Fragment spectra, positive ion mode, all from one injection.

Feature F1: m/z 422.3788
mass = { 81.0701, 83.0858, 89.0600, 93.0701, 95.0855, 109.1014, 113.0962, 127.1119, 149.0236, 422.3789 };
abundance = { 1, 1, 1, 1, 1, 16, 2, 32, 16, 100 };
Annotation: By mass alone: 127.1119 C8H15O+, 113.0962 C7H13O+, 109.1014 C8H13+. No confident formula. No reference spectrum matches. Retention 11.0 min.

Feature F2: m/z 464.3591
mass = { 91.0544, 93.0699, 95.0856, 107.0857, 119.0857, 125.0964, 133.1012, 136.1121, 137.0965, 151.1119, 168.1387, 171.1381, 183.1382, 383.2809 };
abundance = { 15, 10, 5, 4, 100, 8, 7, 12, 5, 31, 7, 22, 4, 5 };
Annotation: Tentatively 6-[2-[2-(2-dodecoxyethoxy)ethoxy]ethoxy]-6-oxohexanoic acid, CCCCCCCCCCCCOCCOCCOCCOC(=O)CCCCC(=O)O or a related isomer (C24H46O7, [M+NH4]+). This scan alone may not settle the call. Retention 11.0 min.
Assigned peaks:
91.0544 C7H7+
93.0699 C7H9+
95.0856 C7H11+
107.0857 C8H11+
119.0857 C9H11+
125.0964 C8H13O+
133.1012 C10H13+
137.0965 C9H13O+
151.1119 C10H15O+
168.1387 C10H18NO+
171.1381 C10H19O2+
183.1382 C11H19O2+
383.2809 C22H39O5+ (C2H11NO2 lost)
Chance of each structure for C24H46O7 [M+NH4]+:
CCCCCCCCCCCOCCOCCOCCOC(=O)CCCCCC(=O)O (in silico) (0.10)
6-[2-[2-(2-dodecoxyethoxy)ethoxy]ethoxy]-6-oxohexanoic acid, CCCCCCCCCCCCOCCOCCOCCOC(=O)CCCCC(=O)O (0.05)
something else (0.85)

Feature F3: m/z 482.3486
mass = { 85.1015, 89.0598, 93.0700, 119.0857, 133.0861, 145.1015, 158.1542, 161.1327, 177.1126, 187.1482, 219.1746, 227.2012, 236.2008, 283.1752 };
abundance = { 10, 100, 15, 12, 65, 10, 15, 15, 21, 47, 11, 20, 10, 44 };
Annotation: C27H48NO6+; most likely C27H44O6 as [M+NH4]+. No structure assigned. This scan alone may not settle the call. Retention 11.0 min.
Assigned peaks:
85.1015 C6H13+
93.0700 C7H9+
119.0857 C9H11+
145.1015 C11H13+
158.1542 C9H20NO+
161.1327 C12H17+
187.1482 C14H19+
219.1746 C15H23O+
227.2012 C14H27O2+
236.2008 C15H26NO+

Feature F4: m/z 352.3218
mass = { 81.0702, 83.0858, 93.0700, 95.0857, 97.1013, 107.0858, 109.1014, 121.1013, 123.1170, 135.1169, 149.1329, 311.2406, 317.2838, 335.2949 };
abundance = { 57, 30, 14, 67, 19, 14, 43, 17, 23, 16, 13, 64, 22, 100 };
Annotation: A weak lead: FA 22:3, C22H38O2, [M+NH4]+. Retention 11.0 min.
Assigned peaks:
81.0702 C6H9+
83.0858 C6H11+
93.0700 C7H9+
95.0857 C7H11+
97.1013 C7H13+
107.0858 C8H11+
109.1014 C8H13+
121.1013 C9H13+
123.1170 C9H15+
135.1169 C10H15+
149.1329 C11H17+
317.2838 C22H37O+ (H2O + NH3 lost)
335.2949 C22H39O2+ (NH3 lost)

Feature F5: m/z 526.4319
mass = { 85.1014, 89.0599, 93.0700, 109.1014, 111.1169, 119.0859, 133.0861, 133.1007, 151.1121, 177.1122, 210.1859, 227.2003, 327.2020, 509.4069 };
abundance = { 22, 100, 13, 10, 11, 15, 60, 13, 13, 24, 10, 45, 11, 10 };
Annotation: C27H60NO8+; most likely C27H56O8 as [M+NH4]+. No structure assigned. Class: Organooxygen compounds. Retention 11.1 min.
Assigned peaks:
85.1014 C6H13+
93.0700 C7H9+
109.1014 C8H13+
111.1169 C8H15+
119.0859 C9H11+
133.1007 C10H13+
151.1121 C10H15O+
210.1859 C13H24NO+
227.2003 C14H27O2+
327.2020 C14H31O8+
509.4069 C27H57O8+ (NH3 lost)
Chance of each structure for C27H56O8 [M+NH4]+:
CCCCCCCCCCCCCOCCOCCOCCOCCOCCOCCOCCO (0.45)
CC(C)CCCCCCCCCCOCCOCCOCCOCCOCCOCCOCCO (0.06)
something else (0.49)

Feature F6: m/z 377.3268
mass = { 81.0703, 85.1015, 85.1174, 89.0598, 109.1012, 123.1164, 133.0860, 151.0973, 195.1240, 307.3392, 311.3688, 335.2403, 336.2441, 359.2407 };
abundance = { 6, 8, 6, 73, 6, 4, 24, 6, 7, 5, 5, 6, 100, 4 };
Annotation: C21H45O5+; most likely C21H44O5 as [M+H]+. No structure assigned. Retention 11.1 min.

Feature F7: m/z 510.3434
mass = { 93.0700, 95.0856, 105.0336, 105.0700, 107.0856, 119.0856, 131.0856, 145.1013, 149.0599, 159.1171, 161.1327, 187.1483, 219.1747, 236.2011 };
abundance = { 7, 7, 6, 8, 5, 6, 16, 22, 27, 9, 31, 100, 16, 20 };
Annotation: Best ion formula, uncertain: C28H48NO7+. Retention 11.0 min.
Assigned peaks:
93.0700 C7H9+
95.0856 C7H11+
105.0336 C7H5O+
105.0700 C8H9+
107.0856 C8H11+
119.0856 C9H11+
131.0856 C10H11+
145.1013 C11H13+
149.0599 C9H9O2+
159.1171 C12H15+
161.1327 C12H17+
187.1483 C14H19+
219.1747 C15H23O+
236.2011 C15H26NO+

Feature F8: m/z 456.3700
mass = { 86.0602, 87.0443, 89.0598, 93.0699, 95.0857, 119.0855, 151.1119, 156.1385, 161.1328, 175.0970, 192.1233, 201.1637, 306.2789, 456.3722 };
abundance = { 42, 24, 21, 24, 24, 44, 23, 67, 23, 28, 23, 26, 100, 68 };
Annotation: By mass alone: 161.1328 C12H17+, 156.1385 C9H18NO+, 151.1119 C10H15O+, 119.0855 C9H11+, 95.0857 C7H11+, 93.0699 C7H9+, 89.0598 C4H9O2+, 87.0443 C4H7O2+, 86.0602 C4H8NO+. Commonly read as 89.0598 (polyethylene glycol unit), though other structures fit. No confident formula. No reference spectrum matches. Retention 11.1 min.

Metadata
Source given for the study: environmental samples
Acquired on: Q Exactive
Sample metadata: extract: solid-phase extraction (PPL); material: reef seawater dissolved organic matter (PPL extract); setting: coral reef, Moorea
Dataset: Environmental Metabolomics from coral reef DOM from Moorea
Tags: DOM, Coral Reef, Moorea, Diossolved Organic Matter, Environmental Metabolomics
